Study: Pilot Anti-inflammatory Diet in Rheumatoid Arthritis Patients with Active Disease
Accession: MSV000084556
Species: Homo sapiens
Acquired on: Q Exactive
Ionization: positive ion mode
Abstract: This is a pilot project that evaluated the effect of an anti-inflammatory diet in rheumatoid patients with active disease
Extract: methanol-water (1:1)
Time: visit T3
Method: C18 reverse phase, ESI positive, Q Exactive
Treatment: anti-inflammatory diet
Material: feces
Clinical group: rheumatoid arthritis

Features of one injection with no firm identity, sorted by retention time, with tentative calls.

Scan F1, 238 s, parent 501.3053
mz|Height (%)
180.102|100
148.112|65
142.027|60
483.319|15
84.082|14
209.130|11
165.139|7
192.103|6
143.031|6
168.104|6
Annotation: By mass alone: 165.139 C10H17N2+, 148.112 C10H14N+, 84.082 C5H10N+.

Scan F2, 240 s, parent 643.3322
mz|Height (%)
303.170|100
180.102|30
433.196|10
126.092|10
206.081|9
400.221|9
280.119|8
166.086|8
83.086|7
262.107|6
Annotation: Tentative composition C33H47N4O9+. A better scan would help confirm this.

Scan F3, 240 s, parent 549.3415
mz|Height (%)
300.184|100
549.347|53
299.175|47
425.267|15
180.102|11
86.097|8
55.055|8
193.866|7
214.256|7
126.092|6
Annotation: By mass alone: 126.092 C7H12NO+, 86.097 C5H12N+, 55.055 C4H7+.

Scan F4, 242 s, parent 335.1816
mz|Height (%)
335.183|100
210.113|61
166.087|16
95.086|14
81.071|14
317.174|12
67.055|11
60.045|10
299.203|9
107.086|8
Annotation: By mass alone: 107.086 C8H11+, 95.086 C7H11+, 67.055 C5H7+. Tentative formulas, best first: C14H27N2O7+ (63% of fragment height). Top candidate: [M+H]+ of C14H26N2O7.

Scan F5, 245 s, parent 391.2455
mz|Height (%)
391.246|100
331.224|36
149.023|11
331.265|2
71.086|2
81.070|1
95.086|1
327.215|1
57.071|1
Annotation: Losses from the precursor: C2H4O2 to 331.224. Likely formula C21H36O5 ([M+Na]+, ion C21H36NaO5+).
Structure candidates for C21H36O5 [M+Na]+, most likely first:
1,2r-diacetoxy-4r-hydroxy-n-heptadeca-16-yne, C#CCCCCCCCCCCCC(O)CC(COC(C)=O)OC(C)=O: 10%
[(2R,4R)-2-acetyloxy-1-hydroxyheptadec-16-yn-4-yl] acetate, C#CCCCCCCCCCCCC(CC(CO)OC(C)=O)OC(C)=O: 10%
1,4r-diacetoxy-2r-hydroxy-n-heptadec-16-yne, C#CCCCCCCCCCCCC(CC(O)COC(C)=O)OC(C)=O: 4%
other: 76%

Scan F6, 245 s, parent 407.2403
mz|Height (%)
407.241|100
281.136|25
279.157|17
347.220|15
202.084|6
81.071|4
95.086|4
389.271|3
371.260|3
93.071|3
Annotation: Losses from the precursor: C2H4O2 to 347.220. Likely formula C21H36O6 ([M+Na]+, ion C21H36NaO6+).

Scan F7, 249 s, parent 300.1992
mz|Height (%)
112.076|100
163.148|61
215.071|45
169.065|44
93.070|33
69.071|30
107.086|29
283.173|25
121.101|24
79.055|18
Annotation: Losses from the precursor: NH3 to 283.173. Ion formula C16H30NO2S+; adduct and structure open. A better scan would help confirm this.

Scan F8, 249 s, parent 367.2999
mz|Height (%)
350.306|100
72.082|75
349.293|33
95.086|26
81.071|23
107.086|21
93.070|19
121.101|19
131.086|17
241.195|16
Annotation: By mass alone: 131.086 C10H11+, 121.101 C9H13+, 107.086 C8H11+, 95.086 C7H11+, 93.070 C7H9+, 81.071 C6H9+, 72.082 C4H10N+.

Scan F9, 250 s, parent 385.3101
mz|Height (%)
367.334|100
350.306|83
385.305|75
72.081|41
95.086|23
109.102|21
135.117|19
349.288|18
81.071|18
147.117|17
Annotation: By mass alone: 147.117 C11H15+, 135.117 C10H15+, 109.102 C8H13+, 95.086 C7H11+, 81.071 C6H9+, 72.081 C4H10N+.

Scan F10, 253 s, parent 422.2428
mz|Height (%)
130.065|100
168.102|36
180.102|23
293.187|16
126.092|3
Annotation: Likely formula C25H31N3O3 ([M+H]+, ion C25H32N3O3+).

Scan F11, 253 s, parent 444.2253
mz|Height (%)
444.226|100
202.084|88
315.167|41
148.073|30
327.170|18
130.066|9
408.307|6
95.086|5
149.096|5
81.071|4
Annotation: Tentative composition C25H31N3NaO3+.

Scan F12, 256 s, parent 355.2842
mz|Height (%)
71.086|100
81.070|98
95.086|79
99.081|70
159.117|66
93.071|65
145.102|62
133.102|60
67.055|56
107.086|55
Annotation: Tentatively the lipid MG 18:2 (C21H38O4, [M+H]+).

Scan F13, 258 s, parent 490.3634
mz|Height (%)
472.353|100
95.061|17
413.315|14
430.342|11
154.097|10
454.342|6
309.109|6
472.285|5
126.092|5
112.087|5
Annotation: Losses from the precursor: H2O to 472.353, C2H4O2 to 430.342. By mass alone: 154.097 C7H12N3O+, 95.061 C5H7N2+.

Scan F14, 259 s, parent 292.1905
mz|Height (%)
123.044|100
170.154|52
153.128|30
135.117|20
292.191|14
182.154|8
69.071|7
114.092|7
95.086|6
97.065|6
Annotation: Tentatively N-[(3,4-dihydroxyphenyl)methyl]-8-methylnon-6-enamide, CC(C)C=CCCCCC(=O)NCc1ccc(O)c(O)c1 (C17H25NO3, [M+H]+).
Structure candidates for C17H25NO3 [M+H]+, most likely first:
N-[(3,4-dihydroxyphenyl)methyl]-8-methylnon-6-enamide, CC(C)C=CCCCCC(=O)NCc1ccc(O)c(O)c1: 61%
other: 39%

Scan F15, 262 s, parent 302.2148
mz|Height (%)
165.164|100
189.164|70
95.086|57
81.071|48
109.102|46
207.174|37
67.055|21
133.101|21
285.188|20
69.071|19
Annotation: Losses from the precursor: NH3 to 285.188. Tentative composition C16H32NO2S+.

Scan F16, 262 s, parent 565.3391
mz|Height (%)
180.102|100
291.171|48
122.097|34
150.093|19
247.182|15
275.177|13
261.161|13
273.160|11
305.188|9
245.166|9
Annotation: Tentative composition C32H45N4O5+.

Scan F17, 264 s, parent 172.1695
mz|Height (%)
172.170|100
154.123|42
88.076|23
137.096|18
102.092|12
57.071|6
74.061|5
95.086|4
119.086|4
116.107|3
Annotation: Likely formula C10H21NO ([M+H]+, ion C10H22NO+).

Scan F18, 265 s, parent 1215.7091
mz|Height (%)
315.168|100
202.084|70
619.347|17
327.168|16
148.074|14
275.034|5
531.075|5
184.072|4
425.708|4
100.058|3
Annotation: Tentative composition C66H96N8NaO12+. Likely class: Tetrapyrroles and derivatives.
Structure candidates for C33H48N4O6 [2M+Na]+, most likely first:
Stercobilinogen, CCC1C(=O)NC(Cc2[nH]c(Cc3[nH]c(CC4NC(=O)C(C)C4CC)c(C)c3CCC(=O)O)c(CCC(=O)O)c2C)C1C: 30%
other: 70%

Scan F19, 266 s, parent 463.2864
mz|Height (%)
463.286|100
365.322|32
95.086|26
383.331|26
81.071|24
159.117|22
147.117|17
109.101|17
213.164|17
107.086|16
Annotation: Losses from the precursor: SO3 to 383.331. Likely formula C27H46O6S ([M+H-2H2O]+, ion C27H43O4S+). Likely class: Steroids and steroid derivatives.

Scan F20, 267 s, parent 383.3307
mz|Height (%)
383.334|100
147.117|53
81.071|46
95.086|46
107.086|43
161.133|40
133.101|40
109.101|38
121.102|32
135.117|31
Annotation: By mass alone: 161.133 C12H17+, 147.117 C11H15+, 133.101 C10H13+, 121.102 C9H13+, 109.101 C8H13+, 107.086 C8H11+, 95.086 C7H11+, 81.071 C6H9+.

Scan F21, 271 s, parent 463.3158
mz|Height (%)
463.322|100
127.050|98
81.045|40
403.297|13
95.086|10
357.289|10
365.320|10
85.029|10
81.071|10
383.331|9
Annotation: Losses from the precursor: C2H4O2 to 403.297. Tentative composition C29H44NaO3+. Another ion of the same compound would help confirm this.

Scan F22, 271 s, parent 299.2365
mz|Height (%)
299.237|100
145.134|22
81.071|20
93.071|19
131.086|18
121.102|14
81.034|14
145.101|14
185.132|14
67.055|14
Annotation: By mass alone: 145.101 C11H13+, 131.086 C10H11+, 121.102 C9H13+, 93.071 C7H9+, 81.071 C6H9+, 81.034 C5H5O+, 67.055 C5H7+.

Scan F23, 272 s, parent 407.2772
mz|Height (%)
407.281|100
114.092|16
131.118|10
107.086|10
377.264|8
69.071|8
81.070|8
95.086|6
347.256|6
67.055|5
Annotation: Losses from the precursor: C2H4O2 to 347.256. Ion formula C24H39O5+; adduct and structure open.

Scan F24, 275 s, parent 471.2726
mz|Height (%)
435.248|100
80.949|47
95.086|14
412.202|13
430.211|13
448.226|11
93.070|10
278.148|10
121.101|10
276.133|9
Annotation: Tentative composition C26H40NaO6+. A better scan would help confirm this.

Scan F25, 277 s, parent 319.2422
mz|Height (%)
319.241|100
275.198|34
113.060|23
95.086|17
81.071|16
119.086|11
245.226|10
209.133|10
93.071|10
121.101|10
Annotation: Tentative composition C24H31+. Another ion of the same compound would help confirm this.

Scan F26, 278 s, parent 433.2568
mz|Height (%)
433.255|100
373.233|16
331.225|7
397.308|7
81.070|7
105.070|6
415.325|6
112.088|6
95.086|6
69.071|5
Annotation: Likely formula C23H38O6 ([M+Na]+, ion C23H38NaO6+). A better scan would help confirm this.

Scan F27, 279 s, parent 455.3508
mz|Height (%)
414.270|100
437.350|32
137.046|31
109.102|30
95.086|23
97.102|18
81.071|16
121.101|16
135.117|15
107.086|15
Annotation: By mass alone: 137.046 C5H5N4O+, 135.117 C10H15+, 121.101 C9H13+, 109.102 C8H13+, 107.086 C8H11+, 97.102 C7H13+, 95.086 C7H11+, 81.071 C6H9+.

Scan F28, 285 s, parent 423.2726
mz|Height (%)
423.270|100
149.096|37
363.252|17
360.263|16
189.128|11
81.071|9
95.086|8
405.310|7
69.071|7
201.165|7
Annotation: Losses from the precursor: C2H4O2 to 363.252. By mass alone: 149.096 C10H13O+, 95.086 C7H11+, 81.071 C6H9+, 69.071 C5H9+.

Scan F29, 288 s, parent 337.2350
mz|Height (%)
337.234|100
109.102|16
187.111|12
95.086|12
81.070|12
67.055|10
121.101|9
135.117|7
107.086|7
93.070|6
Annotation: Tentative composition C18H34NaO4+.

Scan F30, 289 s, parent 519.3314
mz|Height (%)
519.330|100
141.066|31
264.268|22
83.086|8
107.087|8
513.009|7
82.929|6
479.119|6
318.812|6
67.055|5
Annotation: By mass alone: 141.066 C6H9N2O2+, 83.086 C6H11+, 67.055 C5H7+.

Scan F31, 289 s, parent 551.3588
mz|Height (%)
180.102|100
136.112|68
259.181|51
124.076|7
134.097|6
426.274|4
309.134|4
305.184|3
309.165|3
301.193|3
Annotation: By mass alone: 136.112 C9H14N+, 134.097 C9H12N+, 124.076 C7H10NO+.

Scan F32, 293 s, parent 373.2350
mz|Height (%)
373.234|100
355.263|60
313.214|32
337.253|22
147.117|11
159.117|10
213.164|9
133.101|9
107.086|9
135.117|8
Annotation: Losses from the precursor: C2H4O2 to 313.214. Ion formula C21H34NaO4+; adduct and structure open. Another ion of the same compound would help confirm this.

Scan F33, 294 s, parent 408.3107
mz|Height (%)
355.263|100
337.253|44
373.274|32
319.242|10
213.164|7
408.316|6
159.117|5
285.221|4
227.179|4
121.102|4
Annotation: Losses from the precursor: H2O + NH3 to 373.274. Tentatively 7alpha-hydroxy-3-oxo-5beta-cholan-24-oate, CC(CCC(=O)O)C1CCC2C3C(O)CC4CC(=O)CCC4(C)C3CCC12C or a related isomer (C24H38O4, [M+NH4]+). Likely class: Steroids and steroid derivatives.
Structure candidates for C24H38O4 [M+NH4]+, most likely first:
Apocholic acid, CC(CCC(=O)O)C1CCC2=C3CCC4CC(O)CCC4(C)C3CC(O)C21C: 30%
7alpha-hydroxy-3-oxo-5beta-cholan-24-oate, CC(CCC(=O)O)C1CCC2C3C(O)CC4CC(=O)CCC4(C)C3CCC12C: 12%
other: 58%

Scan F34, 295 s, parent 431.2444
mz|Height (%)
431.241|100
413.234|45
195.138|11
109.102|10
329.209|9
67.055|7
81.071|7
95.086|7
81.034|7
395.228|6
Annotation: Losses from the precursor: H2O to 413.234. By mass alone: 109.102 C8H13+, 95.086 C7H11+, 81.071 C6H9+, 81.034 C5H5O+, 67.055 C5H7+. Tentative formulas, best first: C26H31N4O2+ (75% of fragment height). Top candidate: [M+H]+ of C26H30N4O2.
